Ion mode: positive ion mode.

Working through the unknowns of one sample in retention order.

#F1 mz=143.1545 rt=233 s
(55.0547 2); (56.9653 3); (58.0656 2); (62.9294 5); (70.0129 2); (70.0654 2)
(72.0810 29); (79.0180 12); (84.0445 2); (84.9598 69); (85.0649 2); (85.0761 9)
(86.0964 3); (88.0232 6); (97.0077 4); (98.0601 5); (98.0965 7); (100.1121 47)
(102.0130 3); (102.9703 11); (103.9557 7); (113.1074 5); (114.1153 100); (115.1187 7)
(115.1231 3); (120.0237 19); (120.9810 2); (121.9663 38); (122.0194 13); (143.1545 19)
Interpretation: Peaks explained: 100.1121 C6H14N+, 98.0965 C6H12N+, 85.0761 C4H9N2+, 72.0810 C4H10N+. Likely formula C8H18N2 ([M+H]+, ion C8H19N2+).

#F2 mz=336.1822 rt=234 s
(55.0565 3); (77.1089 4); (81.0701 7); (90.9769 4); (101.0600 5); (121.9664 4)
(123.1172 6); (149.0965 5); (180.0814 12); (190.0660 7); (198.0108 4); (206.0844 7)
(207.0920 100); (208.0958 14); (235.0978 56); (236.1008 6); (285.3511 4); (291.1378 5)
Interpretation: Assigned ions: 235.0978 C14H11N4+, 207.0920 C14H11N2+, 190.0660 C14H8N+, 180.0814 C13H10N+, 123.1172 C9H15+, 81.0701 C6H9+. [M+H]+ of C19H21N5O, probably N-[[4-[2-(2H-tetrazol-5-yl)phenyl]phenyl]methyl]pentanamide, CCCCC(=O)NCc1ccc(-c2ccccc2-c2nn[nH]n2)cc1.
Possible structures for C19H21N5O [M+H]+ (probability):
N-[[4-[2-(2H-tetrazol-5-yl)phenyl]phenyl]methyl]pentanamide, CCCCC(=O)NCc1ccc(-c2ccccc2-c2nn[nH]n2)cc1 0.72
not listed 0.28

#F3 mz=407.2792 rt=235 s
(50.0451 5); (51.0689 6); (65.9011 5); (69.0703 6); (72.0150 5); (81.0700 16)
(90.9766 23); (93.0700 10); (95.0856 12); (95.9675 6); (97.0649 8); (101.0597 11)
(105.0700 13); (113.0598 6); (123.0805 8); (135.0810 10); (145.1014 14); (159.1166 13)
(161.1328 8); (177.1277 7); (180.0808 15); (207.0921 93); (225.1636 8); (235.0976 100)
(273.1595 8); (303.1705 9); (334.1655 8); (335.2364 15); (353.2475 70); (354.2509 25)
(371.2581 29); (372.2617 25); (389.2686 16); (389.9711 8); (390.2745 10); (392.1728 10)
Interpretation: Mass differences fit H2O to 389.2686, 2 H2O to 371.2581, 3 H2O to 353.2475. Fragment formulas: 371.2581 C24H35O3+, 353.2475 C24H33O2+, 235.0976 C13H15O4+. Likely formula C24H38O5 ([M+H]+, ion C24H39O5+).

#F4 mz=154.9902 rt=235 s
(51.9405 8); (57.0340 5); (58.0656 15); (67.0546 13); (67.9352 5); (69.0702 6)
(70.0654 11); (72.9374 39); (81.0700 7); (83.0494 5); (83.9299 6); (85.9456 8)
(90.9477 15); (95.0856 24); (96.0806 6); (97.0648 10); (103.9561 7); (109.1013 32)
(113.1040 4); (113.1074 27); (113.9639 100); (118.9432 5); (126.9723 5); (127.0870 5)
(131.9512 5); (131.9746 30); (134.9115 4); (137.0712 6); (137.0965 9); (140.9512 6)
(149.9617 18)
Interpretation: Likely iron adduct ion: FeC4H7N2O+.

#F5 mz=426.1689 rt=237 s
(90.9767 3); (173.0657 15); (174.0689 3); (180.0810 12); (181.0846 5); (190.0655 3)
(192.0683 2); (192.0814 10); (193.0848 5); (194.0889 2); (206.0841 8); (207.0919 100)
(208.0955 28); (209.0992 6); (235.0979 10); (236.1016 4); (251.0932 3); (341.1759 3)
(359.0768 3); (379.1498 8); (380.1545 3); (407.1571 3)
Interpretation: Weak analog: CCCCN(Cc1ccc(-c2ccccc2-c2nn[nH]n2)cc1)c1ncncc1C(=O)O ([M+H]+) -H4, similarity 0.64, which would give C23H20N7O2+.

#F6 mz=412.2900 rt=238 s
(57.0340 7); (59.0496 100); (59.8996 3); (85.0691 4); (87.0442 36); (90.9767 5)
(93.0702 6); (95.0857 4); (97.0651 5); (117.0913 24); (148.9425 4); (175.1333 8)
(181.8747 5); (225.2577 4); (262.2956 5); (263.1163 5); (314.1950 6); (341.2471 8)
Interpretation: Assigned ions: 175.1333 C9H19O3+, 117.0913 C6H13O2+, 93.0702 C7H9+, 87.0442 C4H7O2+, 59.0496 C3H7O+, 57.0340 C3H5O+. Tentative composition C19H42NO8+.
Possible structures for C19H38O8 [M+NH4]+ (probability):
CC(COC(C)COC(C)COC(C)COC(C)COC(C)CO)OC=O (in silico) 0.10
CC(O)COC(C)COC(C)COC(C)COC(C)COC(C)COC=O (in silico) 0.06
not listed 0.84

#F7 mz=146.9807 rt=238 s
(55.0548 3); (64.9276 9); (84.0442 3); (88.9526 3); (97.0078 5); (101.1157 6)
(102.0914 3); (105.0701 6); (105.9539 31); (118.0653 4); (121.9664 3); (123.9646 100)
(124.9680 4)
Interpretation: Reads as inorganic or metal-containing ion.

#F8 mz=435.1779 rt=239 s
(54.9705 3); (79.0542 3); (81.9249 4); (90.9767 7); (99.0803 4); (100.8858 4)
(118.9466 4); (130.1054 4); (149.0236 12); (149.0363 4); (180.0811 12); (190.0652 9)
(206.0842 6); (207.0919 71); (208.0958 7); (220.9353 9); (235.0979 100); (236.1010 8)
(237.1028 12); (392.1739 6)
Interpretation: Fragment formulas: 235.0979 C14H11N4+, 207.0919 C14H11N2+. Tentative composition C22H23N6O4+.
Possible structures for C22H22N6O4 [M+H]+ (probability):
CC(C)(O)c1nc(CO)n(Cc2ccc(-c3ccccc3-c3nn[nH]n3)cc2)c1C(=O)O 0.11
not listed 0.89

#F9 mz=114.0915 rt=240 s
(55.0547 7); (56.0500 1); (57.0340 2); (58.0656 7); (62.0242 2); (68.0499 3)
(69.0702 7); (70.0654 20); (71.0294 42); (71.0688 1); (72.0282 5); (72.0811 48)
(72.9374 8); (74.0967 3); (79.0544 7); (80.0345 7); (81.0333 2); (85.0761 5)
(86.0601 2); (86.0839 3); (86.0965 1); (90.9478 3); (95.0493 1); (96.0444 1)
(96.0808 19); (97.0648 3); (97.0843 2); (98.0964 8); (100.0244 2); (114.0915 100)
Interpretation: Mass differences fit H2O to 96.0808, H2O + NH3 to 79.0544, C2H2O to 72.0811, CH3NO to 69.0702. Assigned ions: 72.0811 C4H10N+, 70.0654 C4H8N+. Likely formula C6H11NO ([M+H]+, ion C6H12NO+).
Possible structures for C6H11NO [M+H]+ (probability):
3-iminohexan-2-one, CCCC(=N)C(C)=O 0.08
2-Acetylpyrrolidine, CC(=O)C1CCCN1 0.05
5-iminohexan-2-one, CC(=N)CCC(C)=O 0.03
not listed 0.84

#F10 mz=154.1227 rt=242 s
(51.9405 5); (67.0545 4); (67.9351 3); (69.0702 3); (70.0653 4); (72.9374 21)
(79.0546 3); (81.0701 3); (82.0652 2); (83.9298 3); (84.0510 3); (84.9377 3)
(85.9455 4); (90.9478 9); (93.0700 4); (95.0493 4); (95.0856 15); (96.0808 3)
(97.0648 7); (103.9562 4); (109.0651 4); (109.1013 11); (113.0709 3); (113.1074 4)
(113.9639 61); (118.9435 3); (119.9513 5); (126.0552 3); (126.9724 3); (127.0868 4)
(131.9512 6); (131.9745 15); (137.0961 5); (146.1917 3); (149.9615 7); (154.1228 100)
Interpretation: Mass differences fit CH3NO to 109.1013. Tentative composition C9H16NO+.

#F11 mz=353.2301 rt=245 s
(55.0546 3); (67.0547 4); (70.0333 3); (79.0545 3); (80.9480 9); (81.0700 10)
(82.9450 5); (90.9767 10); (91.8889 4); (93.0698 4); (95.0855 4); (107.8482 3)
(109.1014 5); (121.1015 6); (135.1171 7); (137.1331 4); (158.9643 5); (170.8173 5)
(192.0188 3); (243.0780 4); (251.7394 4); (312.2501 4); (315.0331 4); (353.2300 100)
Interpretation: Tentative composition C18H34NaO5+. A better scan would help confirm this.

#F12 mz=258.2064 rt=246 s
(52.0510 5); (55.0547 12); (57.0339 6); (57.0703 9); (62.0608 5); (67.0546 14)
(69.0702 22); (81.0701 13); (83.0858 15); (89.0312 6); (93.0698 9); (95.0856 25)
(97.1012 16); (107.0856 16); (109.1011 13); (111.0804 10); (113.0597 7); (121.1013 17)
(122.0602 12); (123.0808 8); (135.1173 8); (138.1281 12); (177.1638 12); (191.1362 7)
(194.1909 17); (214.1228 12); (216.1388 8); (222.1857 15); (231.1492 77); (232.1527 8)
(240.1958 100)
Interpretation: Mass differences fit H2O to 240.1958, 2 H2O to 222.1857, CH2O2 + H2O to 194.1909. Fragments: 240.1958 C14H26NO2+, 194.1909 C13H24N+, 121.1013 C9H13+, 97.1012 C7H13+, 95.0856 C7H11+, 69.0702 C5H9+. Likely formula C14H27NO3 ([M+H]+, ion C14H28NO3+).
Possible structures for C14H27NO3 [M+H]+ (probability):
14-amino-14-oxotetradecanoic acid, NC(=O)CCCCCCCCCCCCC(=O)O (in silico) 0.07
CC(N)C(=O)CCCCCCCCCCC(=O)O (in silico) 0.04
not listed 0.89

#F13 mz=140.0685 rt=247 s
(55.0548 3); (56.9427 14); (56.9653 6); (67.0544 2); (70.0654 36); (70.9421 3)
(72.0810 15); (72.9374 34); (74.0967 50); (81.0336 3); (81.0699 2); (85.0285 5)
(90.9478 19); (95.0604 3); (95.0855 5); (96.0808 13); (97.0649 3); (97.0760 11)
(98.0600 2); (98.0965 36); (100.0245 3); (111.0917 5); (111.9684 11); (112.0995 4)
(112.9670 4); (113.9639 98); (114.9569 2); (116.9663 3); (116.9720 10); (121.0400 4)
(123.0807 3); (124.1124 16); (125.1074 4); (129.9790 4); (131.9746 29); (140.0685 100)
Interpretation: By mass alone: 72.0810 C4H10N+, 70.0654 C4H8N+.

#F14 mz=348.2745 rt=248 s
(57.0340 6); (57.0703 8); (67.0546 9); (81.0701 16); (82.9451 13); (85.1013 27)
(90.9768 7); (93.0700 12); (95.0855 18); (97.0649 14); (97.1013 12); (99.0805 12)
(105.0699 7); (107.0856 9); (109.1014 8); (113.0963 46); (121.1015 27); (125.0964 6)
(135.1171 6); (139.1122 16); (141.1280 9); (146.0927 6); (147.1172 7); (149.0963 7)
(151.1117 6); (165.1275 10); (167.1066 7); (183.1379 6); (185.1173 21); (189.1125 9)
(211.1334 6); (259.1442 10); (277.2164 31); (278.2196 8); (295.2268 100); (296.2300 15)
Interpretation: Peaks explained: 295.2268 C18H31O3+, 277.2164 C18H29O2+, 121.1015 C9H13+, 113.0963 C7H13O+. Tentatively the lipid FA 18:1;O3 (C18H34O5, [M+NH4]+).

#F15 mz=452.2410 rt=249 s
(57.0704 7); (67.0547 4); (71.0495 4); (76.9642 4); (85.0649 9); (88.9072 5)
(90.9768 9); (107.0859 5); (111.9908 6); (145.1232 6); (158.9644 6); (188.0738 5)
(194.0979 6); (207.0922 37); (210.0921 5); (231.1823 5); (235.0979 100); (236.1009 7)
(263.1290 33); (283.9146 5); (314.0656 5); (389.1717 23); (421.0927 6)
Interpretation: By mass alone: 107.0859 C8H11+, 85.0649 C5H9O+, 57.0704 C4H9+.

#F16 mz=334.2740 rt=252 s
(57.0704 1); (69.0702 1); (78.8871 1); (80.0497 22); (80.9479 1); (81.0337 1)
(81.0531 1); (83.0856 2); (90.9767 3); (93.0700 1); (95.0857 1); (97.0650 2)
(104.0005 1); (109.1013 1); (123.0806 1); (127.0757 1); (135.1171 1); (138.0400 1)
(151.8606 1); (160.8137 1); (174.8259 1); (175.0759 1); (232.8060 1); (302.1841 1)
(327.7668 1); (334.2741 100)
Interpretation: Fragment formulas: 97.0650 C6H9O+, 83.0856 C6H11+, 80.0497 C5H6N+, 69.0702 C5H9+. [M]+ of C21H36NO2; a weak lead is 16-pyridin-1-ium-1-ylhexadecanoic acid, O=C(O)CCCCCCCCCCCCCCC[n+]1ccccc1 or something close to it.
Possible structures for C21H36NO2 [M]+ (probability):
16-pyridin-1-ium-1-ylhexadecanoic acid, O=C(O)CCCCCCCCCCCCCCC[n+]1ccccc1 0.68
not listed 0.32
